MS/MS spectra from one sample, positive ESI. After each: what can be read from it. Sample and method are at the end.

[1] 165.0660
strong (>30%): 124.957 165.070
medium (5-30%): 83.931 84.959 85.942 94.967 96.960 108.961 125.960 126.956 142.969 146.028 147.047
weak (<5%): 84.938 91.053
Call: Reads as inorganic or metal-containing ion. A better scan would help confirm this. Estimated probability 0.78. Retention 3.0 min.

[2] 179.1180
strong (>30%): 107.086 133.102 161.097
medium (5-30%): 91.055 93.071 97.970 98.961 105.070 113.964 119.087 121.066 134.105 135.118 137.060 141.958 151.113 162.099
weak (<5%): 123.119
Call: Ion formula C10H15N2O+; adduct and structure open. Retention 3.3 min.

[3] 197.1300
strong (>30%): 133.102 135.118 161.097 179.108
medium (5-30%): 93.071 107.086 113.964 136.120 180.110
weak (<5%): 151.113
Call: Tentative composition C10H17N2O2+. Retention 3.3 min.

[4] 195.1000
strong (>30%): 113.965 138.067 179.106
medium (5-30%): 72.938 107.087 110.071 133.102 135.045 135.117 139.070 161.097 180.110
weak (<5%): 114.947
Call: Tentative composition C11H15O3+. A better scan would help confirm this. Retention 3.3 min.

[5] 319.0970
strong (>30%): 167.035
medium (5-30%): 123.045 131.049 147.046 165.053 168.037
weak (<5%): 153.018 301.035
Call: Tentative composition C20H15O4+. A better scan would help confirm this. Estimated probability 0.64. Retention 3.4 min.
Peak formulas, by exact mass: m/z 167.035 C8H7O4+ (C12H8 lost); m/z 165.053 C9H9O3+ (C11H6O lost); m/z 153.018 C7H5O4+ (C13H10 lost); m/z 131.049 C9H7O+ (C11H8O3 lost); m/z 123.045 C7H7O2+ (C13H8O2 lost)

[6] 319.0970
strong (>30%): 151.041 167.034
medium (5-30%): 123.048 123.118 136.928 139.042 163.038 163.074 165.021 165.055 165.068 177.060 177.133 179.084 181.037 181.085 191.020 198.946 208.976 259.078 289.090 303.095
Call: Tentative composition C20H15O4+. A better scan would help confirm this. Retention 3.6 min.

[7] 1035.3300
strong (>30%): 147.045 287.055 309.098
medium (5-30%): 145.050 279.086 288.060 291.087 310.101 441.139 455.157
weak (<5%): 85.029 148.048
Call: Tentative composition C48H59O25+. Estimated probability 0.65. Retention 3.7 min.
Peak formulas, by exact mass: m/z 441.139 C20H25O11+; m/z 309.098 C15H17O7+; m/z 291.087 C15H15O6+; m/z 287.055 C15H11O6+; m/z 279.086 C14H15O6+; m/z 147.045 C9H7O2+; m/z 145.050 C6H9O4+; m/z 85.029 C4H5O2+

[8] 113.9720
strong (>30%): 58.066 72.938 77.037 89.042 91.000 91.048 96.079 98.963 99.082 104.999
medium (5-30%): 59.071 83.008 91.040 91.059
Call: Reads as inorganic or metal-containing ion. A better scan would help confirm this. Estimated probability 0.78. Retention 4.1 min.

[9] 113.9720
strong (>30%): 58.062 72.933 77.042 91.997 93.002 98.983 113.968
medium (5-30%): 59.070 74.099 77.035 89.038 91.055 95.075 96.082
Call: Reads as inorganic or metal-containing ion. A better scan would help confirm this. Estimated probability 0.78. Retention 4.2 min.

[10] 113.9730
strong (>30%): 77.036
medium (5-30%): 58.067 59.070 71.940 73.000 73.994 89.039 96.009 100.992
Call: Reads as inorganic or metal-containing ion. A better scan would help confirm this. Estimated probability 0.63. Retention 4.2 min.

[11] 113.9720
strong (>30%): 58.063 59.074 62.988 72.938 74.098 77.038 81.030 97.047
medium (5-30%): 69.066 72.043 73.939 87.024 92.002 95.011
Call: Reads as inorganic or metal-containing ion. A better scan would help confirm this. Estimated probability 0.78. Retention 4.3 min.

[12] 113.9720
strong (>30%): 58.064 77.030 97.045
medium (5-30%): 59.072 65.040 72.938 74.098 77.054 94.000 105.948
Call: Reads as inorganic or metal-containing ion. A better scan would help confirm this. Estimated probability 0.78. Retention 4.3 min.

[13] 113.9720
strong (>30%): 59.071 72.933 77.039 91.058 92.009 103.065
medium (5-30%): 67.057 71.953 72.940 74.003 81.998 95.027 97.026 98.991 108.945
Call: Reads as inorganic or metal-containing ion. A better scan would help confirm this. Estimated probability 0.78. Retention 4.3 min.

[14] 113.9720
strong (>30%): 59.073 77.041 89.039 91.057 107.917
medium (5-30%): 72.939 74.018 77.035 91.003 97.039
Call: Reads as inorganic or metal-containing ion. A better scan would help confirm this. Estimated probability 0.78. Retention 4.4 min.

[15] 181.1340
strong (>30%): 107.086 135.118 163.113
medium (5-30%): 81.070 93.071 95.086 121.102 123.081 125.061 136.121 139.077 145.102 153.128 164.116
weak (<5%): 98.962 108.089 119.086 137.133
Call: Tentative composition C10H17N2O+. This ion alone may not settle the call. Retention 5.2 min.

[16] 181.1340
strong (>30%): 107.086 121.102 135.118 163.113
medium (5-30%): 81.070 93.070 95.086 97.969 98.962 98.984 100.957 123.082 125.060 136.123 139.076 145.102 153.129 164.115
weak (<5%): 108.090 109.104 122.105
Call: Tentative composition C10H17N2O+. This ion alone may not settle the call. Retention 5.2 min.

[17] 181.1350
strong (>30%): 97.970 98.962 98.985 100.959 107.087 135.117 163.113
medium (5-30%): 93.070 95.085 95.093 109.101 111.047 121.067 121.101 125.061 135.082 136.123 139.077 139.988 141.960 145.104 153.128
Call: Tentative composition C10H17N2O+. This ion alone may not settle the call. Retention 5.3 min.

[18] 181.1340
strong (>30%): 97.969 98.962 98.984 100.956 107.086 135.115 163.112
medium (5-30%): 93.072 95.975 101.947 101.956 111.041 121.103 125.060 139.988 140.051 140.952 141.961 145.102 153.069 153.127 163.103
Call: Tentative composition C10H17N2O+. This ion alone may not settle the call. Some main peaks are unassigned, so the spectrum may be mixed. Retention 5.3 min.

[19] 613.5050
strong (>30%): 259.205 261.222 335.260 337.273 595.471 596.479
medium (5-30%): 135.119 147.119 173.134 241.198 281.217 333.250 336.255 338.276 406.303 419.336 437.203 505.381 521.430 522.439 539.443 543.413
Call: Tentative composition C36H69O7+. A better scan would help confirm this. Retention 6.7 min.

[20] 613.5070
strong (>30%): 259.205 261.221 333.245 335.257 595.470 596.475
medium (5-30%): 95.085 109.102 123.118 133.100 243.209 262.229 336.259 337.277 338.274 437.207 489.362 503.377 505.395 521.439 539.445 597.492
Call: Tentative composition C36H69O7+. Retention 6.7 min.
Peak formulas, by exact mass: m/z 521.439 C29H61O7+ (C7H8 lost); m/z 337.277 C21H37O3+; m/z 335.257 C21H35O3+; m/z 333.245 C21H33O3+; m/z 261.221 C18H29O+; m/z 259.205 C18H27O+; m/z 243.209 C18H27+; m/z 133.100 C10H13+; m/z 123.118 C9H15+; m/z 109.102 C8H13+; m/z 95.085 C7H11+

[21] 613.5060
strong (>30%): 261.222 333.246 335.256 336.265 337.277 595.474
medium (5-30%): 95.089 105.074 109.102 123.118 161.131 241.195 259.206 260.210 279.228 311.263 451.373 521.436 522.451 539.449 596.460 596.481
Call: Tentative composition C36H69O7+. A better scan would help confirm this. Retention 6.8 min.

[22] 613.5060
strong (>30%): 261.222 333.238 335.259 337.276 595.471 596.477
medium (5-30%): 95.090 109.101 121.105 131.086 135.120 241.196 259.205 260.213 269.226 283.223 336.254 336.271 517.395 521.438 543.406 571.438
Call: Tentative composition C36H69O7+. A better scan would help confirm this. Estimated probability 0.64. Retention 6.8 min.
Peak formulas, by exact mass: m/z 521.438 C29H61O7+ (C7H8 lost); m/z 337.276 C21H37O3+; m/z 335.259 C21H35O3+; m/z 269.226 C20H29+; m/z 261.222 C18H29O+; m/z 259.205 C18H27O+; m/z 241.196 C18H25+; m/z 131.086 C10H11+; m/z 109.101 C8H13+

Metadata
Sample origin: Camellia sinensis
Study design: Interlaboratory comparison of untargeted mass spectrometry data on green tea samples. Tea samples were each analysed in triplicate to assess sources of variability between labs and instruments.
Material: green tea
Dataset: Interlaboratory Comparison of Untargeted Mass Spectrometry Data Uncovers Underlying Causes for Variability
MassIVE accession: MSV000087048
